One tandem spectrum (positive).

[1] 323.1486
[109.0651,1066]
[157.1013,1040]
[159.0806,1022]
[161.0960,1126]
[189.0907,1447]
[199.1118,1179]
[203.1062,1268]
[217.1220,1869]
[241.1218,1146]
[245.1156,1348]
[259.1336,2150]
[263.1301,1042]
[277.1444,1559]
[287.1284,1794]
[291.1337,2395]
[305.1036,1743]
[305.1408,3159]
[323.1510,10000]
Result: Ion C17H23O6+, likely [M+H]+ of C17H22O6; structure open. Retention 4.1 min.
Annotated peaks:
- 109.0651 = C7H9O+
- 159.0806 = C11H11O+ (loss of C6H12O5)
- 189.0907 = C12H13O2+ (loss of C5H10O4)
- 199.1118 = C14H15O+ (loss of C3H8O5)
- 203.1062 = C13H15O2+ (loss of C4H8O4)
- 217.1220 = C14H17O2+ (loss of C3H6O4)
- 241.1218 = C16H17O2+ (loss of CH6O4)
- 259.1336 = C16H19O3+ (loss of CH2O2 + H2O)
- 277.1444 = C16H21O4+ (loss of CH2O2)
- 287.1284 = C17H19O4+ (loss of 2 H2O)
- 323.1510 = precursor

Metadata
Source given for the study: environmental samples
Instrument: Q Exactive
Preparation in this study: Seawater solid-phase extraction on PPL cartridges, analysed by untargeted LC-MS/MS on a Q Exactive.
Material: coastal sea water DOM
Extract: PPL solid-phase extraction
Project: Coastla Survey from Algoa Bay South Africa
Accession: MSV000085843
